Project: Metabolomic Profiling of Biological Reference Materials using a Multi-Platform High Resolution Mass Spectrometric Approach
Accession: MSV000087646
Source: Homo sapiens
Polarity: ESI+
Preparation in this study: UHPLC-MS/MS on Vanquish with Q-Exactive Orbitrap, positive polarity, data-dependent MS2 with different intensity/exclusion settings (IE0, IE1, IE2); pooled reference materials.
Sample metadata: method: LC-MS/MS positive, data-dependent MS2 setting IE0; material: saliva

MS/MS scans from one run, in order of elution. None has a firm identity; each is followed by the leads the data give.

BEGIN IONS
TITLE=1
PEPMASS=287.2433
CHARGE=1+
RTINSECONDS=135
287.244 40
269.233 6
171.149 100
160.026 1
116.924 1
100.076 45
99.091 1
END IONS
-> Likely N1,N12-Diacetylspermine, CC(=O)NCCCNCCCCNCCCNC(C)=O (C14H30N4O2, [M+H]+). Class: Carboximidic acids and derivatives.
Candidates for C14H30N4O2 [M+H]+, with the chance of each: N1,N12-Diacetylspermine, CC(=O)NCCCNCCCCNCCCNC(C)=O (72%) | none of these (28%)
Fragment ions: 100.076 = C5H10NO+ (piece *CCCNC(C)=O) | 171.149 = C9H19N2O+ (piece *CCCCNCCCNC(C)=O) | 269.233 = C14H29N4O+ | 287.244 = C14H31N4O2+ (precursor)

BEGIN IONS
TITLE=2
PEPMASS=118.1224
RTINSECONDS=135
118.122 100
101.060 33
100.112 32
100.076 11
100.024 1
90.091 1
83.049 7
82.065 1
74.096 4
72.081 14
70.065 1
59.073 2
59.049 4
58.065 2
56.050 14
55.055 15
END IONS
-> Ion formula C6H16NO+; adduct and structure open. Class: Organonitrogen compounds.
Fragment ions: 55.055 = C4H7+ | 56.050 = C3H6N+ | 58.065 = C3H8N+ | 59.049 = C3H7O+ | 72.081 = C4H10N+ | 74.096 = C4H12N+ | 100.112 = C6H14N+ | 118.122 = C6H16NO+ (precursor)

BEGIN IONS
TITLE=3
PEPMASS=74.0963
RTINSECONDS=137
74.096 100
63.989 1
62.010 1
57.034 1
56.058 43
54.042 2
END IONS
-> Ion formula C4H12N+; adduct and structure open. Possibly formed in the source.

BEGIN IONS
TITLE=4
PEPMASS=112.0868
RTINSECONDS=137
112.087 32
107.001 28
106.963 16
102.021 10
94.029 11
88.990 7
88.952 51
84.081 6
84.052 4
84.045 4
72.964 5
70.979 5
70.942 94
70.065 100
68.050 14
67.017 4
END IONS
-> C5H10N3+; most likely C5H9N3 as [M+H]+. No structure assigned.

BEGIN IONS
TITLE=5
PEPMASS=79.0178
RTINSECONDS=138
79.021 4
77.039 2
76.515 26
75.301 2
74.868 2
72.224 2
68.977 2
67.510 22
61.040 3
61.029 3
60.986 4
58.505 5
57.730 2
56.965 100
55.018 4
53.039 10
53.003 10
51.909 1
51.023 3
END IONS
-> Ion formula C5H3O+; adduct and structure open. Another ion of the same compound would help confirm this. Some main peaks are unassigned, so the spectrum may be mixed.

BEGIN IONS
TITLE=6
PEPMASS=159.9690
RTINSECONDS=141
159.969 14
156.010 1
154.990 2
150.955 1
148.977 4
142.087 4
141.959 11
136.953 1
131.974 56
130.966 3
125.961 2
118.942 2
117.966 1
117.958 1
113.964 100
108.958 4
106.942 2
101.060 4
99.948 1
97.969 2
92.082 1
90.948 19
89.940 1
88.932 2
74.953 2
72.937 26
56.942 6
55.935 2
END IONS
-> Likely inorganic or metal-containing ion.

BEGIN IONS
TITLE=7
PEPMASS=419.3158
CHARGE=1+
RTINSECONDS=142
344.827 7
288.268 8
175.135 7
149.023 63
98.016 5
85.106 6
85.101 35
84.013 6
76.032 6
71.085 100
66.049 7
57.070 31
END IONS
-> C26H43O4+; most likely C26H42O4 as [M+H]+. No structure assigned. Class: Benzene and substituted derivatives.
Candidates for C26H42O4 [M+H]+, with the chance of each: Diisononyl phthalate, CC(C)CCCCCCOC(=O)c1ccccc1C(=O)OCCCCCCC(C)C (30%) | Bis(3,5,5-trimethylhexyl) phthalate, CC(CCOC(=O)c1ccccc1C(=O)OCCC(C)CC(C)(C)C)CC(C)(C)C (5%) | bis(2,4-dimethylheptyl) benzene-1,2-dicarboxylate, CCCC(C)CC(C)COC(=O)c1ccccc1C(=O)OCC(C)CC(C)CCC (3%) | none of these (62%)
Fragment ions: 57.070 = C4H9+ | 71.085 = C5H11+ | 85.101 = C6H13+ | 149.023 = C8H5O3+

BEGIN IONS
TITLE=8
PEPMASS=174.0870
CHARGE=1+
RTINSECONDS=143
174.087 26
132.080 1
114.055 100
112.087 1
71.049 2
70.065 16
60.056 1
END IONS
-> [M+H]+ of C6H11N3O3; best candidate, uncertain: 2-oxoarginine, N=C(N)NCCCC(=O)C(=O)O. Class: Carboxylic acids and derivatives.
Candidates for C6H11N3O3 [M+H]+, with the chance of each: 2-oxoarginine, N=C(N)NCCCC(=O)C(=O)O (69%) | none of these (31%)
Fragment ions: 70.065 = C4H8N+ | 114.055 = C5H8NO2+ | 174.087 = C6H12N3O3+ (precursor)

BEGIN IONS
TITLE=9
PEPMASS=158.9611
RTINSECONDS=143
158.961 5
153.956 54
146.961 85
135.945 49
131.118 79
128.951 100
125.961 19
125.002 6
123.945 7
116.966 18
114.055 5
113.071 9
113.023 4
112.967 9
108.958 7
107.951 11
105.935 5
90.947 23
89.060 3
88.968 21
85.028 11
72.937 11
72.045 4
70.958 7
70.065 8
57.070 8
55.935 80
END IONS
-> Likely inorganic or metal-containing ion.

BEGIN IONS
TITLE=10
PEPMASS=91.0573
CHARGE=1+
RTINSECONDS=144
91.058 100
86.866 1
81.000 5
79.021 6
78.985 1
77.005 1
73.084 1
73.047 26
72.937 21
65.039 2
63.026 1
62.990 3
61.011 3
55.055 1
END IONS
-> Losses from the precursor: H2O to 73.047. No formula scored well. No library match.

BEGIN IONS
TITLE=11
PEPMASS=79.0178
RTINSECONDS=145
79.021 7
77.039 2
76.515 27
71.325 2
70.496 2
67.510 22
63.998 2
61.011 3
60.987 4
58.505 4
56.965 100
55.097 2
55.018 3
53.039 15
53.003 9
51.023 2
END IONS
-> Ion formula C5H3O+; adduct and structure open. Possibly formed in the source. Some main peaks are unassigned, so the spectrum may be mixed.

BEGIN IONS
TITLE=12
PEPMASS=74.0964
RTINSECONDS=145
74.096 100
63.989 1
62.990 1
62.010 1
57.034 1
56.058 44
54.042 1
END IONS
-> Ion formula C4H12N+; adduct and structure open. Possibly formed in the source.

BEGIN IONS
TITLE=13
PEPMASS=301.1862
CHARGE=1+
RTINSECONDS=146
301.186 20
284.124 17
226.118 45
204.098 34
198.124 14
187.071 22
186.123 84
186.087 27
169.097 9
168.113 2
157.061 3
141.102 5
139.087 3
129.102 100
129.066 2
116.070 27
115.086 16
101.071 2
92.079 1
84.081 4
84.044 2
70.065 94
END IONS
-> [M+H]+ of C13H24N4O4; a weak lead is Gly-Lys-Pro, NCCCCC(NC(=O)CN)C(=O)N1CCCC1C(=O)O or something close to it.
Candidates for C13H24N4O4 [M+H]+, with the chance of each: Gly-Lys-Pro, NCCCCC(NC(=O)CN)C(=O)N1CCCC1C(=O)O (57%) | none of these (43%)
Fragment ions: 70.065 = C4H8N+ | 84.081 = C5H10N+ | 115.086 = C5H11N2O+ | 116.070 = C5H10NO2+ | 129.102 = C6H13N2O+ | 141.102 = C7H13N2O+ | 169.097 = C8H13N2O2+ | 186.087 = C7H12N3O3+ | 186.123 = C8H16N3O2+ | 187.071 = C7H11N2O4+ | 198.124 = C9H16N3O2+ | 204.098 = C7H14N3O4+ | 226.118 = C10H16N3O3+ | 301.186 = C13H25N4O4+ (precursor)

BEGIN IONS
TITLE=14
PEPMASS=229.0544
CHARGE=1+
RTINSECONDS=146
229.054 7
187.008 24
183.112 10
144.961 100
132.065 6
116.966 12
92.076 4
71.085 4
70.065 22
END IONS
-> Losses from the precursor: C3H6 to 187.008. No formula scored well. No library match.

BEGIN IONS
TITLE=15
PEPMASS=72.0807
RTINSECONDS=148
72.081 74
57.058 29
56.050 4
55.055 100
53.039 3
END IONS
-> Ion formula C4H10N+; adduct and structure open.
Fragment ions: 55.055 = C4H7+ | 56.050 = C3H6N+ | 72.081 = C4H10N+ (precursor)

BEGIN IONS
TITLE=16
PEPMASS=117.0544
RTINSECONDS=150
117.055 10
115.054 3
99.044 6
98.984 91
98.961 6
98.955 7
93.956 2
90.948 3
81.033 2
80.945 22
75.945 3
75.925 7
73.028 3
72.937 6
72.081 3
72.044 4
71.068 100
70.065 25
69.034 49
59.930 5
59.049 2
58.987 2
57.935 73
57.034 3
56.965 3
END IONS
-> By mass alone: 99.044 C5H7O2+, 69.034 C4H5O+. No formula scored well. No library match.

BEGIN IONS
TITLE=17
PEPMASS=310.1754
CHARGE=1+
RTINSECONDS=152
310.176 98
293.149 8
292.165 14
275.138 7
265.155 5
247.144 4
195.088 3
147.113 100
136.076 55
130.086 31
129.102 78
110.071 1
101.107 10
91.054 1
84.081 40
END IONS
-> [M+H]+ of C15H23N3O4; a weak lead is tyrosyllysine, NCCCCC(NC(=O)C(N)Cc1ccc(O)cc1)C(=O)O or something close to it. Class: Carboxylic acids and derivatives.
Candidates for C15H23N3O4 [M+H]+, with the chance of each: tyrosyllysine, NCCCCC(NC(=O)C(N)Cc1ccc(O)cc1)C(=O)O (58%) | none of these (42%)
Fragment ions: 84.081 = C5H10N+ | 101.107 = C5H13N2+ | 129.102 = C6H13N2O+ | 130.086 = C6H12NO2+ | 136.076 = C8H10NO+ | 147.113 = C6H15N2O2+ | 247.144 = C14H19N2O2+ | 265.155 = C14H21N2O3+ | 275.138 = C15H19N2O3+ | 292.165 = C15H22N3O3+ | 293.149 = C15H21N2O4+ | 310.176 = C15H24N3O4+ (precursor)

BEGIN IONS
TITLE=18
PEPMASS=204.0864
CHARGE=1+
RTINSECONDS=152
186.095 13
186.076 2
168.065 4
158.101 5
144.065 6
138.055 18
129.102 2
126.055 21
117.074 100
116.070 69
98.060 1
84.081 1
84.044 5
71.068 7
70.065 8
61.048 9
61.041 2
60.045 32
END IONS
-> Ion formula C8H14NO5+; adduct and structure open.
Candidates, with the chance of each: N-acetylglucosamine, CC(=O)NC1C(O)OC(CO)C(O)C1O as [M+H-H2O]+ (26%) | CC(=O)NC1=C(O)C(O)C(CO)OC1 as [M+H]+ (5%) | CC(=O)NC1C2OCC(O2)C(O)C1O as [M+H]+ (4%) | none of these (65%)
Fragment ions: 60.045 = C2H6NO+ | 70.065 = C4H8N+ | 84.044 = C4H6NO+ | 116.070 = C5H10NO2+ | 126.055 = C6H8NO2+ | 138.055 = C7H8NO2+ | 144.065 = C6H10NO3+ | 168.065 = C8H10NO3+

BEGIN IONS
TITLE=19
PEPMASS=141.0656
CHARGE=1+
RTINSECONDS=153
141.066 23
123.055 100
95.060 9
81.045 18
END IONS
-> [M+H]+ of C6H8N2O2; best candidate, uncertain: imidazole propionate, O=C(O)CCc1c[nH]cn1. Class: Azoles.
Candidates for C6H8N2O2 [M+H]+, with the chance of each: imidazole propionate, O=C(O)CCc1c[nH]cn1 (53%) | 2-(1,2-dihydropyrazin-2-yl)acetic acid, O=C(O)CC1C=NC=CN1 (5%) | none of these (42%)
Fragment ions: 81.045 = C4H5N2+ | 95.060 = C5H7N2+ | 123.055 = C6H7N2O+ | 141.066 = C6H9N2O2+ (precursor)
